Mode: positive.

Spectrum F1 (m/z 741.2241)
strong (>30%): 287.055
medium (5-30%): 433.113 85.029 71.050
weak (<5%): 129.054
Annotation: Tentatively CC1OC(Oc2c(-c3ccc(O)cc3)oc3cc(OC4OC(CO)C(O)C(O)C4OC4OC(C)C(O)C(O)C4O)cc(O)c3c2=O)C(O)C(O)C1O or a related isomer (C33H40O19, [M+H]+). Estimated probability 0.53. Elutes at 4.1 min.
Chance of each structure for C33H40O19 [M+H]+: Kaempferol-3-Glucoside-2''-Rhamnoside-7-Rhamnoside, CC1OC(Oc2cc(O)c3c(=O)c(OC4OC(CO)C(O)C(O)C4OC4OC(C)C(O)C(O)C4O)c(-c4ccc(O)cc4)oc3c2)C(O)C(O)C1O (0.16) | CC1OC(Oc2cc(O)c3c(=O)c(OC4OC(C)C(O)C(O)C4OC4OC(CO)C(O)C(O)C4O)c(-c4ccc(O)cc4)oc3c2)C(O)C(O)C1O (0.10) | CC1OC(Oc2c(-c3ccc(O)cc3)oc3cc(OC4OC(CO)C(O)C(O)C4OC4OC(C)C(O)C(O)C4O)cc(O)c3c2=O)C(O)C(O)C1O (0.09) | CC1OC(Oc2cc(O)c3c(=O)c(OC4OC(C)C(OC5OC(CO)C(O)C(O)C5O)C(O)C4O)c(-c4ccc(O)cc4)oc3c2)C(O)C(O)C1O (0.08) | something else (0.57)
Peak formulas, by exact mass: 71.050 C4H7O+ | 85.029 C4H5O2+ | 129.054 C6H9O3+ | 287.055 C15H11O6+ | 433.113 C21H21O10+

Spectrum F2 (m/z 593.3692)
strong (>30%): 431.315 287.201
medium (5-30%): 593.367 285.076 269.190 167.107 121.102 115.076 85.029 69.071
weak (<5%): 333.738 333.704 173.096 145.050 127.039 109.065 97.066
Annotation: C33H53O9+; most likely C33H52O9 as [M+H]+. No structure assigned. Estimated probability 0.72. Elutes at 4.6 min.
Peak formulas, by exact mass: 69.071 C5H9+ | 85.029 C4H5O2+ | 97.066 C6H9O+ | 109.065 C7H9O+ | 115.076 C6H11O2+ | 121.102 C9H13+ | 127.039 C6H7O3+ | 145.050 C6H9O4+ | 167.107 C10H15O2+ | 173.096 C12H13O+ | 269.190 C19H25O+ | 285.076 C16H13O5+ | 287.201 C19H27O2+ | 431.315 C27H43O4+ loss of C6H10O5 | 593.367 C33H53O9+ precursor

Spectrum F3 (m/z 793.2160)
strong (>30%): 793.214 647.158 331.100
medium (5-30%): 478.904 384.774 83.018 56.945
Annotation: Tentatively COc1cc(-c2oc3cc(OC4OC(C)C(O)C(O)C4O)cc(O)c3c(=O)c2OC2OC(COC3OC(C)C(O)C(O)C3O)C(O)C(O)C2O)ccc1O or a related isomer (C34H42O20, [M+Na]+). Estimated probability 0.51. Elutes at 4.1 min.
Chance of each structure for C34H42O20 [M+Na]+: COc1c(OC2OC(C)C(O)C(O)C2O)cc2oc(-c3ccc(O)cc3)c(OC3OC(COC4OC(C)C(O)C(O)C4O)C(O)C(O)C3O)c(=O)c2c1O (0.20) | COc1cc(-c2oc3cc(OC4OC(C)C(O)C(O)C4O)cc(O)c3c(=O)c2OC2OC(COC3OC(C)C(O)C(O)C3O)C(O)C(O)C2O)ccc1O (0.13) | COc1cc(-c2oc3cc(OC4OC(C)C(O)C(O)C4OC4OC(CO)C(O)C(O)C4O)cc(O)c3c(=O)c2OC2OC(C)C(O)C(O)C2O)ccc1O (0.06) | COc1ccc(-c2oc3cc(OC4OC(C)C(O)C(O)C4O)cc(O)c3c(=O)c2OC2OC(COC3OC(C)C(O)C(O)C3O)C(O)C(O)C2O)cc1O (0.03) | something else (0.58)
Peak formulas, by exact mass: 331.100 C12H20NaO9+ | 647.158 C28H32NaO16+ loss of C6H10O4 | 793.214 C34H42NaO20+ precursor

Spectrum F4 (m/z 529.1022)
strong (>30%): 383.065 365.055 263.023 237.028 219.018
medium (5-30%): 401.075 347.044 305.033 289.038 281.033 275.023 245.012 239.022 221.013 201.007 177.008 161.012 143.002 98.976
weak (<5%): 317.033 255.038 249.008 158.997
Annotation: Candidate ion formulas, none certain: C22H27O11P2+ (score 0.11, explains 97%). Elutes at 4.1 min.

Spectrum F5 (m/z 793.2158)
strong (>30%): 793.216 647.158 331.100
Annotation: C34H42NaO20+; most likely C34H42O20 as [M+Na]+. No structure assigned. Likely class: Flavonoids. Estimated probability 0.72. Elutes at 4.1 min.
Chance of each structure for C34H42O20 [M+Na]+: COc1cc(-c2oc3cc(OC4OC(C)C(O)C(O)C4O)cc(O)c3c(=O)c2OC2OC(COC3OC(C)C(O)C(O)C3O)C(O)C(O)C2O)ccc1O (0.13) | COc1cc(-c2oc3cc(OC4OC(COC5OC(C)C(O)C(O)C5O)C(O)C(O)C4O)cc(O)c3c(=O)c2OC2OC(C)C(O)C(O)C2O)ccc1O (0.05) | COc1c(OC2OC(C)C(O)C(O)C2O)cc2oc(-c3ccc(O)cc3)c(OC3OC(COC4OC(C)C(O)C(O)C4O)C(O)C(O)C3O)c(=O)c2c1O (0.04) | something else (0.78)
Peak formulas, by exact mass: 331.100 C12H20NaO9+ | 647.158 C28H32NaO16+ loss of C6H10O4 | 793.216 C34H42NaO20+ precursor

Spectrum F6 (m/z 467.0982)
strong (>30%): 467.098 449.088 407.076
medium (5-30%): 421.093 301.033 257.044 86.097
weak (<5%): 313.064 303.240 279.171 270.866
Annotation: Candidate ion formulas, none certain: C25H15N4O6+ (score 0.59, explains 79%). If right, neutral C25H14N4O6, [M+H]+. Under C25H15N4O6+: fragments: 449.088 C25H13N4O5+, 421.093 C24H13N4O4+. Precursor loses H2O to 449.088, C2H4O2 to 407.076. Elutes at 4.4 min.

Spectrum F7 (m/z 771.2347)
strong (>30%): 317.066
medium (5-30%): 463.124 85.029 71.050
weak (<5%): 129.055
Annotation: Tentatively COc1cc(-c2oc3cc(OC4OC(COC5OC(C)C(O)C(O)C5O)C(O)C(O)C4O)cc(O)c3c(=O)c2OC2OC(C)C(O)C(O)C2O)ccc1O or a related isomer (C34H42O20, [M+H]+). Estimated probability 0.52. Elutes at 4.1 min.
Peak formulas, by exact mass: 71.050 C4H7O+ | 85.029 C4H5O2+ | 129.055 C6H9O3+ | 317.066 C16H13O7+ | 463.124 C22H23O11+

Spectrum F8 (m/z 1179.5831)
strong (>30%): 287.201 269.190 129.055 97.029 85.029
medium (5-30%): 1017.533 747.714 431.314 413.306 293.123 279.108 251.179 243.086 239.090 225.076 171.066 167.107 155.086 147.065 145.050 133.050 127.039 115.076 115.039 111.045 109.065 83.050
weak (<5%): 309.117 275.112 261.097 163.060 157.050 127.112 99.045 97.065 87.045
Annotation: Ion formula probably C56H91O26+. Estimated probability 0.84. Elutes at 4.5 min.
Peak formulas, by exact mass: 83.050 C5H7O+ | 85.029 C4H5O2+ | 87.045 C4H7O2+ | 97.029 C5H5O2+ | 97.065 C6H9O+ | 99.045 C5H7O2+ | 109.065 C7H9O+ | 111.045 C6H7O2+ | 115.039 C5H7O3+ | 115.076 C6H11O2+ | 127.039 C6H7O3+ | 127.112 C8H15O+ | 129.055 C6H9O3+ | 133.050 C5H9O4+ | 145.050 C6H9O4+ | 147.065 C6H11O4+ | 155.086 C12H11+ | 157.050 C7H9O4+ | 163.060 C6H11O5+ | 167.107 C10H15O2+ | 171.066 C8H11O4+ | 225.076 C11H13O5+ | 239.090 C12H15O5+ | 243.086 C11H15O6+ | 251.179 C19H23+ | 261.097 C11H17O7+ | 269.190 C19H25O+ | 275.112 C12H19O7+ | 279.108 C11H19O8+ | 287.201 C19H27O2+ | 293.123 C12H21O8+ | 309.117 C12H21O9+ | 413.306 C27H41O3+ | 431.314 C27H43O4+

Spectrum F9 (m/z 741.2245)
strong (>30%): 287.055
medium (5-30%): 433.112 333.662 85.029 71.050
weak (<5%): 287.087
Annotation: Tentatively CC1OC(Oc2c(-c3ccc(O)cc3)oc3cc(OC4OC(CO)C(O)C(O)C4OC4OC(C)C(O)C(O)C4O)cc(O)c3c2=O)C(O)C(O)C1O or a related isomer (C33H40O19, [M+H]+). Estimated probability 0.53. Elutes at 4.3 min.
Chance of each structure for C33H40O19 [M+H]+: Kaempferol-3-Glucoside-2''-Rhamnoside-7-Rhamnoside, CC1OC(Oc2cc(O)c3c(=O)c(OC4OC(CO)C(O)C(O)C4OC4OC(C)C(O)C(O)C4O)c(-c4ccc(O)cc4)oc3c2)C(O)C(O)C1O (0.16) | CC1OC(Oc2cc(O)c3c(=O)c(OC4OC(C)C(O)C(O)C4OC4OC(CO)C(O)C(O)C4O)c(-c4ccc(O)cc4)oc3c2)C(O)C(O)C1O (0.10) | CC1OC(Oc2c(-c3ccc(O)cc3)oc3cc(OC4OC(CO)C(O)C(O)C4OC4OC(C)C(O)C(O)C4O)cc(O)c3c2=O)C(O)C(O)C1O (0.09) | CC1OC(Oc2cc(O)c3c(=O)c(OC4OC(C)C(OC5OC(CO)C(O)C(O)C5O)C(O)C4O)c(-c4ccc(O)cc4)oc3c2)C(O)C(O)C1O (0.08) | something else (0.57)
Peak formulas, by exact mass: 71.050 C4H7O+ | 85.029 C4H5O2+ | 287.055 C15H11O6+ | 433.112 C21H21O10+

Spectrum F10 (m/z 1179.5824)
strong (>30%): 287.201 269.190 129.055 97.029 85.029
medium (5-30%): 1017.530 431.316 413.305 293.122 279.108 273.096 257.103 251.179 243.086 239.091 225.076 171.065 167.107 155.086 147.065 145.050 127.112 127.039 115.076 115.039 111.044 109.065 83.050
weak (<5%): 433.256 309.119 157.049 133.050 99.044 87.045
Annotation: Ion formula probably C56H91O26+. Estimated probability 0.84. Elutes at 4.6 min.
Peak formulas, by exact mass: 83.050 C5H7O+ | 85.029 C4H5O2+ | 87.045 C4H7O2+ | 97.029 C5H5O2+ | 99.044 C5H7O2+ | 109.065 C7H9O+ | 111.044 C6H7O2+ | 115.039 C5H7O3+ | 115.076 C6H11O2+ | 127.039 C6H7O3+ | 127.112 C8H15O+ | 129.055 C6H9O3+ | 133.050 C5H9O4+ | 145.050 C6H9O4+ | 147.065 C6H11O4+ | 155.086 C12H11+ | 157.049 C7H9O4+ | 167.107 C10H15O2+ | 171.065 C8H11O4+ | 225.076 C11H13O5+ | 239.091 C12H15O5+ | 243.086 C11H15O6+ | 251.179 C19H23+ | 257.103 C12H17O6+ | 269.190 C19H25O+ | 273.096 C12H17O7+ | 279.108 C11H19O8+ | 287.201 C19H27O2+ | 293.122 C12H21O8+ | 309.119 C12H21O9+ | 413.305 C27H41O3+ | 431.316 C27H43O4+ | 1017.530 C50H81O21+ loss of C6H10O5

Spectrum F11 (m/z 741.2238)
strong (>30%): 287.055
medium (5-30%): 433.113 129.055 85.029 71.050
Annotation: Tentatively CC1OC(Oc2c(-c3ccc(O)cc3)oc3cc(OC4OC(CO)C(O)C(O)C4OC4OC(C)C(O)C(O)C4O)cc(O)c3c2=O)C(O)C(O)C1O or a related isomer (C33H40O19, [M+H]+). Estimated probability 0.53. Elutes at 4.1 min.
Chance of each structure for C33H40O19 [M+H]+: Kaempferol-3-Glucoside-2''-Rhamnoside-7-Rhamnoside, CC1OC(Oc2cc(O)c3c(=O)c(OC4OC(CO)C(O)C(O)C4OC4OC(C)C(O)C(O)C4O)c(-c4ccc(O)cc4)oc3c2)C(O)C(O)C1O (0.16) | CC1OC(Oc2cc(O)c3c(=O)c(OC4OC(C)C(O)C(O)C4OC4OC(CO)C(O)C(O)C4O)c(-c4ccc(O)cc4)oc3c2)C(O)C(O)C1O (0.10) | CC1OC(Oc2c(-c3ccc(O)cc3)oc3cc(OC4OC(CO)C(O)C(O)C4OC4OC(C)C(O)C(O)C4O)cc(O)c3c2=O)C(O)C(O)C1O (0.09) | CC1OC(Oc2cc(O)c3c(=O)c(OC4OC(C)C(OC5OC(CO)C(O)C(O)C5O)C(O)C4O)c(-c4ccc(O)cc4)oc3c2)C(O)C(O)C1O (0.08) | something else (0.57)
Peak formulas, by exact mass: 71.050 C4H7O+ | 85.029 C4H5O2+ | 129.055 C6H9O3+ | 287.055 C15H11O6+ | 433.113 C21H21O10+

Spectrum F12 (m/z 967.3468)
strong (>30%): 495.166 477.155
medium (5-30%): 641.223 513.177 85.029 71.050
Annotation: Low-mass fragments fit 85.029 C4H5O2+, 71.050 C4H7O+. Elutes at 4.6 min.

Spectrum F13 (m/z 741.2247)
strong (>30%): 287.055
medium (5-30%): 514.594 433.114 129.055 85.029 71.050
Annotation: Tentatively CC1OC(Oc2c(-c3ccc(O)cc3)oc3cc(OC4OC(CO)C(O)C(O)C4OC4OC(C)C(O)C(O)C4O)cc(O)c3c2=O)C(O)C(O)C1O or a related isomer (C33H40O19, [M+H]+). Estimated probability 0.53. Elutes at 4.2 min.
Chance of each structure for C33H40O19 [M+H]+: Kaempferol-3-Glucoside-2''-Rhamnoside-7-Rhamnoside, CC1OC(Oc2cc(O)c3c(=O)c(OC4OC(CO)C(O)C(O)C4OC4OC(C)C(O)C(O)C4O)c(-c4ccc(O)cc4)oc3c2)C(O)C(O)C1O (0.16) | CC1OC(Oc2cc(O)c3c(=O)c(OC4OC(C)C(O)C(O)C4OC4OC(CO)C(O)C(O)C4O)c(-c4ccc(O)cc4)oc3c2)C(O)C(O)C1O (0.10) | CC1OC(Oc2c(-c3ccc(O)cc3)oc3cc(OC4OC(CO)C(O)C(O)C4OC4OC(C)C(O)C(O)C4O)cc(O)c3c2=O)C(O)C(O)C1O (0.09) | CC1OC(Oc2cc(O)c3c(=O)c(OC4OC(C)C(OC5OC(CO)C(O)C(O)C5O)C(O)C4O)c(-c4ccc(O)cc4)oc3c2)C(O)C(O)C1O (0.08) | something else (0.57)
Peak formulas, by exact mass: 71.050 C4H7O+ | 85.029 C4H5O2+ | 129.055 C6H9O3+ | 287.055 C15H11O6+ | 433.114 C21H21O10+

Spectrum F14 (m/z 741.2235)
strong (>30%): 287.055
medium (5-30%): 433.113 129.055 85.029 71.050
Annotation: Tentatively CC1OC(Oc2c(-c3ccc(O)cc3)oc3cc(OC4OC(CO)C(O)C(O)C4OC4OC(C)C(O)C(O)C4O)cc(O)c3c2=O)C(O)C(O)C1O or a related isomer (C33H40O19, [M+H]+). Estimated probability 0.53. Elutes at 4.1 min.
Chance of each structure for C33H40O19 [M+H]+: Kaempferol-3-Glucoside-2''-Rhamnoside-7-Rhamnoside, CC1OC(Oc2cc(O)c3c(=O)c(OC4OC(CO)C(O)C(O)C4OC4OC(C)C(O)C(O)C4O)c(-c4ccc(O)cc4)oc3c2)C(O)C(O)C1O (0.16) | CC1OC(Oc2cc(O)c3c(=O)c(OC4OC(C)C(O)C(O)C4OC4OC(CO)C(O)C(O)C4O)c(-c4ccc(O)cc4)oc3c2)C(O)C(O)C1O (0.10) | CC1OC(Oc2c(-c3ccc(O)cc3)oc3cc(OC4OC(CO)C(O)C(O)C4OC4OC(C)C(O)C(O)C4O)cc(O)c3c2=O)C(O)C(O)C1O (0.09) | CC1OC(Oc2cc(O)c3c(=O)c(OC4OC(C)C(OC5OC(CO)C(O)C(O)C5O)C(O)C4O)c(-c4ccc(O)cc4)oc3c2)C(O)C(O)C1O (0.08) | something else (0.57)
Peak formulas, by exact mass: 71.050 C4H7O+ | 85.029 C4H5O2+ | 129.055 C6H9O3+ | 287.055 C15H11O6+ | 433.113 C21H21O10+

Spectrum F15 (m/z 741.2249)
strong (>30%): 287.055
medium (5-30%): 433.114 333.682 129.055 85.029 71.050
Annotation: Tentatively CC1OC(Oc2c(-c3ccc(O)cc3)oc3cc(OC4OC(CO)C(O)C(O)C4OC4OC(C)C(O)C(O)C4O)cc(O)c3c2=O)C(O)C(O)C1O or a related isomer (C33H40O19, [M+H]+). Estimated probability 0.53. Elutes at 4.2 min.
Chance of each structure for C33H40O19 [M+H]+: Kaempferol-3-Glucoside-2''-Rhamnoside-7-Rhamnoside, CC1OC(Oc2cc(O)c3c(=O)c(OC4OC(CO)C(O)C(O)C4OC4OC(C)C(O)C(O)C4O)c(-c4ccc(O)cc4)oc3c2)C(O)C(O)C1O (0.16) | CC1OC(Oc2cc(O)c3c(=O)c(OC4OC(C)C(O)C(O)C4OC4OC(CO)C(O)C(O)C4O)c(-c4ccc(O)cc4)oc3c2)C(O)C(O)C1O (0.10) | CC1OC(Oc2c(-c3ccc(O)cc3)oc3cc(OC4OC(CO)C(O)C(O)C4OC4OC(C)C(O)C(O)C4O)cc(O)c3c2=O)C(O)C(O)C1O (0.09) | CC1OC(Oc2cc(O)c3c(=O)c(OC4OC(C)C(OC5OC(CO)C(O)C(O)C5O)C(O)C4O)c(-c4ccc(O)cc4)oc3c2)C(O)C(O)C1O (0.08) | something else (0.57)
Peak formulas, by exact mass: 71.050 C4H7O+ | 85.029 C4H5O2+ | 129.055 C6H9O3+ | 287.055 C15H11O6+ | 433.114 C21H21O10+

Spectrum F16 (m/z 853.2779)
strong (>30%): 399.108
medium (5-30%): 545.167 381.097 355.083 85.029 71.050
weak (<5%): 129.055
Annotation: Low-mass fragments fit 85.029 C4H5O2+, 71.050 C4H7O+. Elutes at 4.2 min.

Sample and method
Species: Melilotus officinalis
MS platform: Orbitrap Fusion
Study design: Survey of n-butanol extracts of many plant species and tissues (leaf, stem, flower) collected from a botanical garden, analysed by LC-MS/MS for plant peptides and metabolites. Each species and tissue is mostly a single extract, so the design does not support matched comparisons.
Material: flower
Setting: botanical garden, adult live plants
Title: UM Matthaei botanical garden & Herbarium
Tags: Plant peptides
MassIVE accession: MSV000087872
